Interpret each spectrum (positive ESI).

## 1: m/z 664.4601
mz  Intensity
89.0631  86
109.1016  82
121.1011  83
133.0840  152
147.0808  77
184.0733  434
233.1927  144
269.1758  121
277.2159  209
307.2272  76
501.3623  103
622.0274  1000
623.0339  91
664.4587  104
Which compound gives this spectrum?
By mass alone: 121.1011 C9H13+, 109.1016 C8H13+. Observed at 7.2 min.

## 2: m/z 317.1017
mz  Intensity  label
173.0229  205
217.0127  165
218.0208  327  C11H6O5+•
232.0374  63
233.0447  1000  C12H9O5+ (C5H8O lost)
234.0488  102
317.1027  71  precursor
What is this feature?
[M+H]+ of C17H16O6; a weak lead is Byakangelicol, COc1c2ccoc2c(OCC2OC2(C)C)c2oc(=O)ccc12 or something close to it. Class: Coumarins and derivatives. Confidence 0.59. Observed at 5.7 min.
Possible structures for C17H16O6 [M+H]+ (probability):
- 0.14 Byakangelicol, COc1c2ccoc2c(OCC2OC2(C)C)c2oc(=O)ccc12
- 0.10 Isobyakangelicol, COc1c2ccoc2c(OCC(=O)C(C)C)c2oc(=O)ccc12
- 0.05 Apaensin, C=C(C)C(O)COc1c2ccoc2c(OC)c2oc(=O)ccc12
- 0.71 not listed

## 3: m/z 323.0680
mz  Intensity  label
147.0435  129  C9H7O2+
159.0436  61  C10H7O2+
203.0336  1000  C11H7O4+
204.0371  101
287.0912  95  C16H15O5+ (HCl lost)
323.0679  86  precursor
Which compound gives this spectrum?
[M+H]+ of C16H15ClO5; best candidate, uncertain: CC(C)(Cl)C(O)COc1c2ccoc2cc2oc(=O)ccc12. Confidence 0.56. Observed at 5.9 min.
Possible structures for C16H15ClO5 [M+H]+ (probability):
- 0.56 CC(C)(Cl)C(O)COc1c2ccoc2cc2oc(=O)ccc12
- 0.03 CC(C)(Cl)C(O)COc1coc2cc3oc(=O)ccc3cc12 (in silico)
- 0.41 not listed

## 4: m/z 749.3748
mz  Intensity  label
184.0730  144  C9H12O4+•
211.0948  53
285.1287  77
313.2742  65  C19H37O3+
511.1448  43
523.3608  1000
524.3621  312
525.3715  43
747.4323  45
749.3736  154  precursor
Annotation?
A weak lead: SQDG 25:1;O2, C34H62O14S, [M+Na]+. Another ion of the same compound would help confirm this. Confidence 0.73. Observed at 7.4 min.

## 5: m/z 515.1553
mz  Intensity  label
147.0435  1000  C9H7O2+
148.0471  104
351.1067  128  C17H19O8+
What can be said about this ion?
Likely formula C26H26O11 ([M+H]+, ion C26H27O11+). Confidence 0.83. Observed at 5.2 min.

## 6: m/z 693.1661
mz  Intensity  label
271.0597  1000  C15H11O5+
272.0635  171
301.0701  150  C16H13O6+
What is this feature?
Ion formula probably C31H33O18+. Confidence 0.53. Observed at 4.7 min.

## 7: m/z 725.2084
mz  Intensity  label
161.0589  81  C10H9O2+
184.0753  49
196.0952  47
205.0692  49  C8H13O6+
271.0608  1000  C15H11O5+
272.0619  149
273.0646  40
What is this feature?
Ion formula probably C36H37O16+. Confidence 0.51. Observed at 4.9 min.
Possible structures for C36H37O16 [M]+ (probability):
- 0.16 Pelargonidin 3-(4'''-p-coumarylrutinoside), CC1OC(OCC2OC(Oc3cc4c(O)cc(O)cc4[o+]c3-c3ccc(O)cc3)C(O)C(O)C2O)C(O)C(O)C1OC(=O)C=Cc1ccc(O)cc1
- 0.84 not listed

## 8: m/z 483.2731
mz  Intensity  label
98.9844  81  H4O4P+
155.0105  223  C3H8O5P+
173.0190  48
311.2584  1000  C19H35O3+
312.2608  203
313.2715  225  C19H37O3+
What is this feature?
A weak lead: LPG 16:1, C22H43O9P, [M+H]+. Confidence 0.57. Observed at 7.0 min.

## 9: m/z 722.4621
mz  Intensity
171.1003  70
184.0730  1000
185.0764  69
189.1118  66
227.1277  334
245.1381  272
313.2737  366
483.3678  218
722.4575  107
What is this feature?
Candidate ion formulas, none certain: C43H64NO8+, score 0.30. Observed at 7.4 min.

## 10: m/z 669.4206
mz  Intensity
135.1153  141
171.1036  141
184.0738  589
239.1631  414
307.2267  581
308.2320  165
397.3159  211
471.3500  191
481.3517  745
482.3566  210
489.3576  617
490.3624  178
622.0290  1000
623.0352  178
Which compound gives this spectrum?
Losses from the precursor: C6H12O6 to 489.3576. Observed at 7.5 min.

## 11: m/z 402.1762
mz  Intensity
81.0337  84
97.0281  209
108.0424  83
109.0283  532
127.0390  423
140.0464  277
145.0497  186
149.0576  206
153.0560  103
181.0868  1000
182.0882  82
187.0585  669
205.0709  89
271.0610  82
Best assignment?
Likely formula C18H24O9 ([M+NH4]+, ion C18H28NO9+). Observed at 4.5 min.

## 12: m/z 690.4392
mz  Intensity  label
125.0004  70  C2H6O4P+
135.0803  45  C9H11O+
184.0727  1000  C5H15NO4P+
185.0759  82
273.1314  142  C13H21O6+
313.2740  324  C19H37O3+
314.2801  82
511.3622  92  C29H51O7+
690.4415  95
What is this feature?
A weak lead: PS 29:2, C35H64NO10P, [M+H]+. Confidence 0.52. Observed at 7.3 min.

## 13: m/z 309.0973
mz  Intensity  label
119.0493  165  C8H7O+
137.0630  51
147.0436  1000  C9H7O2+
148.0462  145
Best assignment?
[M+H-H2O]+ of C15H18O8; a weak lead is O=C(C=Cc1ccc(O)cc1)OC1C(O)OC(CO)C(O)C1O or something close to it. Confidence 0.51. Observed at 4.6 min.

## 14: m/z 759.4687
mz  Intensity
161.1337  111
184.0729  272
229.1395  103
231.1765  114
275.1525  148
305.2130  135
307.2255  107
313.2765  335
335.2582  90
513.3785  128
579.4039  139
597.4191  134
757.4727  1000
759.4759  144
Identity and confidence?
Losses from the precursor: C6H12O6 to 579.4039. Observed at 7.2 min.

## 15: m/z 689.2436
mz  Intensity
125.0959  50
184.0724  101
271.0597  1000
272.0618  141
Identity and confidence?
Candidate ion formulas, none certain: C38H38N2NaO9+, score 0.08. By mass alone: 125.0959 C8H13O+. Observed at 5.8 min.

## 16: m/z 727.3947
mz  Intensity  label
125.0957  118  C8H13O+
171.1006  245  C9H15O3+
184.0732  114  C9H12O4+•
189.1120  217  C9H17O4+
227.1274  930  C12H19O4+
228.1293  126
239.2363  107  C16H31O+
245.1382  795  C12H21O5+
246.1423  116
313.2741  1000  C19H37O3+
314.2766  223
483.3675  609  C28H51O6+
484.3715  231
539.2880  83  C25H47O10S+
Best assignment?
A weak lead: SQDG 25:1;O2, C34H62O14S, [M+H]+. Confidence 0.53. Observed at 7.4 min.

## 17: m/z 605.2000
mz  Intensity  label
147.0437  242  C9H7O2+
148.0470  55
271.0578  65  C13H12NaO5+
441.1521  1000
442.1575  293
605.2002  473  precursor
What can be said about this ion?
Ion formula probably C31H34NaO11+. Confidence 0.70. Observed at 6.4 min.

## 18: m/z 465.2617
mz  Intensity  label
83.0849  86  C6H11+
95.0848  72  C7H11+
98.9847  365  H4O4P+
121.1010  69  C9H13+
133.1003  59  C10H13+
136.9979  52
145.1030  54
155.0105  1000  C3H8O5P+
156.0125  68
184.0638  54
237.2219  107  C16H29O+
311.2595  697
312.2596  149
What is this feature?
A weak lead: LPG 16:1, C22H43O9P, [M+H-H2O]+. Confidence 0.65. Observed at 6.9 min.

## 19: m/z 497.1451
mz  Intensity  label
119.0504  112
147.0436  1000  C9H7O2+
148.0478  105
Best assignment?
Ion formula probably C26H25O10+. Confidence 0.53. Observed at 6.1 min.

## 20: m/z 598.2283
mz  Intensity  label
84.0809  628  C5H10N+
126.0913  99  C7H12NO+
144.1016  161  C7H14NO2+
147.0441  1000  C9H7O2+
148.0471  113
210.1118  102  C11H16NO3+
252.1226  374  C13H18NO4+
270.1330  312  C13H20NO5+
288.1426  102  C13H22NO6+
416.1702  301  C22H26NO7+
434.1815  766  C22H28NO8+
435.1840  190
452.1921  86  C22H30NO9+
598.2290  942  precursor
Best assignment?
Likely formula C31H35NO11 ([M+H]+, ion C31H36NO11+). Confidence 0.80. Observed at 4.4 min.

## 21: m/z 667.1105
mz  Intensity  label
203.0331  64  C11H7O4+
225.0158  74
309.0725  820
310.0761  118
323.0685  772
324.0703  232
325.0652  1000
326.0681  183
327.0834  161
345.0504  932
346.0522  170
347.0478  247
363.0604  201
622.0270  87
Best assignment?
[2M+Na]+ of C16H15ClO5; best candidate, uncertain: CC(C)(Cl)C(O)COc1c2ccoc2cc2oc(=O)ccc12. Another ion of the same compound would help confirm this. Confidence 0.51. Observed at 5.9 min.

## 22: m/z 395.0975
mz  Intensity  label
119.0489  146  C8H7O+
147.0436  1000  C9H7O2+
148.0470  101
Best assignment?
Ion formula probably C18H19O10+. Confidence 0.85. Observed at 4.8 min.

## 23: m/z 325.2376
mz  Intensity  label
93.0696  670  C7H9+
95.0853  607  C7H11+
107.0856  717  C8H11+
109.1009  439  C8H13+
121.1008  772  C9H13+
131.0841  801
133.1018  726  C10H13+
135.1165  1000  C10H15+
145.1012  697  C11H13+
149.1319  811  C11H17+
159.1171  581  C12H15+
173.1327  645  C13H17+
215.1787  933  C16H23+
233.1887  688  C16H25O+ (C3H8O3 lost)
What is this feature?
Likely the lipid MG 16:3 (C19H32O4, [M+H]+). Confidence 0.87. Observed at 6.3 min.

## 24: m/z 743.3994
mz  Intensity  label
125.0953  108  C8H13O+
171.1020  120  C9H15O3+
184.0714  45
189.1128  129  C9H17O4+
227.1279  65  C12H19O4+
239.2379  50
313.2744  75  C19H37O3+
483.3689  1000  C28H51O6+
484.3721  360
485.3732  51
Best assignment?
A weak lead: PI 25:1;O2, C34H63O15P, [M+H]+. Confidence 0.67. Observed at 7.3 min.

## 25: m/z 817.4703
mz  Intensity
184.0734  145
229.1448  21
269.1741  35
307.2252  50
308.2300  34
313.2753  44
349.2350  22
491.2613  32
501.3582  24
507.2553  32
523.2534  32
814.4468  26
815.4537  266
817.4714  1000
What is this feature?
Unknown. Observed at 7.2 min.

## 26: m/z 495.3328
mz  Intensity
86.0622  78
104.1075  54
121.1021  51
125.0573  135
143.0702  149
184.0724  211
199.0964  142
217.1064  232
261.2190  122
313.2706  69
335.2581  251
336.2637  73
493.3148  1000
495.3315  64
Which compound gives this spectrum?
By mass alone: 143.0702 C7H11O3+, 104.1075 C5H14NO+. Observed at 7.2 min.

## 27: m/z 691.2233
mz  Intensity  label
271.0597  171  C15H11O5+
301.0703  1000  C16H13O6+
302.0739  160
Annotation?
Ion formula probably C33H39O16+. Confidence 0.79. Observed at 5.4 min.

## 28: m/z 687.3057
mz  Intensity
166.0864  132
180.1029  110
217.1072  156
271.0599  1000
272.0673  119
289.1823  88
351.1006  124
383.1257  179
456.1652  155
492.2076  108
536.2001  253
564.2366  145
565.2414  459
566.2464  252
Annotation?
No confident match or formula. Observed at 5.6 min.

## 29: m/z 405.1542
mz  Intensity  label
97.0665  110
119.0485  146  C8H7O+
147.0441  1000  C9H7O2+
148.0462  141
What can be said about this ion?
Ion formula probably C21H25O8+. Class: Cinnamic acids and derivatives. Confidence 0.90. Observed at 6.1 min.

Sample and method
Source given for the study: food metagenome
Instrument: maXis
Preparation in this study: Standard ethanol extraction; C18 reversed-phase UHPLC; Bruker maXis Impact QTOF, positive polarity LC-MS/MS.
Extract: ethanol
Method: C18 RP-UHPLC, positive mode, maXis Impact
Material: dried parsley
Project: GFOP - Food - Plate20 fruit/veg
